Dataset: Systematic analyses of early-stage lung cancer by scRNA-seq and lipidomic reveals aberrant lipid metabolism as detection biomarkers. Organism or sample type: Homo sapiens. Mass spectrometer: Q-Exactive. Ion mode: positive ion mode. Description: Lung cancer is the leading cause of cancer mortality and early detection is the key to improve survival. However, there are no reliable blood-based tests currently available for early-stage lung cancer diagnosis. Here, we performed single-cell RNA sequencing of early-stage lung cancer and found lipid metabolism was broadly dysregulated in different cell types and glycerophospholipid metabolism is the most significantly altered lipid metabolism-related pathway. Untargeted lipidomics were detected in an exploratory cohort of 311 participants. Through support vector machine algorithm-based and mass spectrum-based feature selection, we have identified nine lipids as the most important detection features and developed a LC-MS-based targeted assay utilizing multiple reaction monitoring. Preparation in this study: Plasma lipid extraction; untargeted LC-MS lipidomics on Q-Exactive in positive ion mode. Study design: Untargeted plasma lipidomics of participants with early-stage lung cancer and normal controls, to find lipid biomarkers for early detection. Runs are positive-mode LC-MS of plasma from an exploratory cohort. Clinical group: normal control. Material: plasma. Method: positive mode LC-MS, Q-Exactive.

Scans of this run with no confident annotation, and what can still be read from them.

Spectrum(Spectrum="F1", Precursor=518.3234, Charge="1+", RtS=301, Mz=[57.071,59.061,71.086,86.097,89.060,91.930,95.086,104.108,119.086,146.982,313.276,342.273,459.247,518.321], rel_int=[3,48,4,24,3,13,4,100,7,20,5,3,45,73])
Likely the lipid LPC 16:0 (C24H50NO7P, [M+Na]+).
Fragment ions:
86.097 C5H12N+
104.108 C5H14NO+
119.086 C9H11+
146.982 C2H5NaO4P+
313.276 C19H37O3+
459.247 C21H41NaO7P+ (C3H9N lost)
518.321 C24H50NNaO7P+ (precursor)

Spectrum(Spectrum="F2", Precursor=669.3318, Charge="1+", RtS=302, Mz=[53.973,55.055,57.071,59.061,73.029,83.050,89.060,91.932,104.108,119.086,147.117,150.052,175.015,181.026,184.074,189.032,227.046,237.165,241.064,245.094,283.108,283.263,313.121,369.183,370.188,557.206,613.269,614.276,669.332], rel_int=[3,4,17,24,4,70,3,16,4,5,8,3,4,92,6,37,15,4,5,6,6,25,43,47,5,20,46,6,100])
Ion C34H55O9P2+, likely [M+H]+ of C34H54O9P2; structure open.
Fragment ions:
55.055 C4H7+
57.071 C4H9+
83.050 C5H7O+
119.086 C9H11+
147.117 C11H15+
175.015 C6H8O4P+
181.026 C5H10O5P+
189.032 C7H10O4P+
227.046 C10H12O4P+
237.165 C18H21+
241.064 C11H14O4P+
245.094 C11H18O4P+
283.263 C18H35O2+
313.121 C15H22O5P+
369.183 C19H30O5P+
557.206 C26H39O9P2+
613.269 C30H47O9P2+ (C4H8 lost)
669.332 C34H55O9P2+ (precursor)
Ranked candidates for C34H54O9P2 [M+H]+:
COP(=O)(OCC1(CO)COP(=O)(Oc2ccc(C(C)(C)C)cc2C(C)(C)C)OC1)Oc1ccc(C(C)(C)C)cc1C(C)(C)C (in silico) 0.19
something else 0.81

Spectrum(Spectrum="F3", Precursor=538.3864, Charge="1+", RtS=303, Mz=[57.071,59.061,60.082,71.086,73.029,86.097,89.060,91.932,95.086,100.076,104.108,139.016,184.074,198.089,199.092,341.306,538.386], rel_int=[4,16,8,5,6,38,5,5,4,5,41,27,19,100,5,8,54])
Ion C27H57NO7P+, likely [M+H]+ of C27H56NO7P; structure open. Likely class: Glycerophospholipids.
Fragment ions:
57.071 C4H9+
60.082 C3H10N+
71.086 C5H11+
73.029 C3H5O2+
86.097 C5H12N+
95.086 C7H11+
100.076 C5H10NO+
104.108 C5H14NO+
139.016 C3H8O4P+
198.089 C6H17NO4P+
341.306 C21H41O3+
538.386 C27H57NO7P+ (precursor)
Ranked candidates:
CCCCCCCCCCCCCCCCOCC(COP(=O)(OC)OCC[N+](C)(C)C)OC(C)=O as [M]+ 0.12
CCCCCCCCCCCCCCCCCC(=O)OCC(O)COP(=O)([O-])OCCC[N+](C)(C)C as [M+H]+ 0.05
CCCCCCCCCCCCCCCCCC(=O)OCC(COP(=O)(O)OCC[N+](C)(C)C)OC as [M+H]+ 0.03
something else 0.80

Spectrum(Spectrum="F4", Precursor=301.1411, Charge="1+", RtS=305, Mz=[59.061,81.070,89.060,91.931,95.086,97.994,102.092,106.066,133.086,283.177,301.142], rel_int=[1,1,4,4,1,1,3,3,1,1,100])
Small ions: 106.066 C7H8N+, 95.086 C7H11+, 89.060 C4H9O2+, 81.070 C6H9+, 59.061 C2H7N2+. Possible markers: 89.060 (polyethylene glycol unit).

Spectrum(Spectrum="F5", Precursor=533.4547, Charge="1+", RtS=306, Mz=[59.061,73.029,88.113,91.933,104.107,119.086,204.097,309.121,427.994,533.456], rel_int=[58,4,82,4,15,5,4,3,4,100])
Composition C32H62NaO4+; not identified further. Another ion of the same compound would help confirm this. Much of the strong signal is not assigned to this ion.

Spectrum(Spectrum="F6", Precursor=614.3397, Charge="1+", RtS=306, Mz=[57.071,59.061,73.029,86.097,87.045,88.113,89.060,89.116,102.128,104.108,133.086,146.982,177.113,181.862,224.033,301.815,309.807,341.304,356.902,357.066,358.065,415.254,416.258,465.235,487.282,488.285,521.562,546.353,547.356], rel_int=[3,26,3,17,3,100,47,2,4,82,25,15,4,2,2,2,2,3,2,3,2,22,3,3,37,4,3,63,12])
Small ions: 104.108 C5H14NO+, 89.060 C4H9O2+, 88.113 C5H14N+, 86.097 C5H12N+, 59.061 C2H7N2+. Possible markers: 104.108 (choline), 89.060 (polyethylene glycol unit), 86.097 (leucine or isoleucine immonium).

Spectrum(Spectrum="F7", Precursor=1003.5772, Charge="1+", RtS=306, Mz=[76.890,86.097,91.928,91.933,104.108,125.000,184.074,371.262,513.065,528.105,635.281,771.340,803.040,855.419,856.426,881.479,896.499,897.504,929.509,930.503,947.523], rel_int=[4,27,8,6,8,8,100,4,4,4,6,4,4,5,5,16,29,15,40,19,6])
Small ions: 104.108 C5H14NO+, 86.097 C5H12N+.

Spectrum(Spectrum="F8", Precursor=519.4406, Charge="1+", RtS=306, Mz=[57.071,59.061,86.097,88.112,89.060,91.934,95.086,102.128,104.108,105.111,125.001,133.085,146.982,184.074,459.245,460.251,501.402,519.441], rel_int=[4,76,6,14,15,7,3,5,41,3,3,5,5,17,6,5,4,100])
Ion formula probably C31H60NaO4+. Another ion of the same compound would help confirm this.
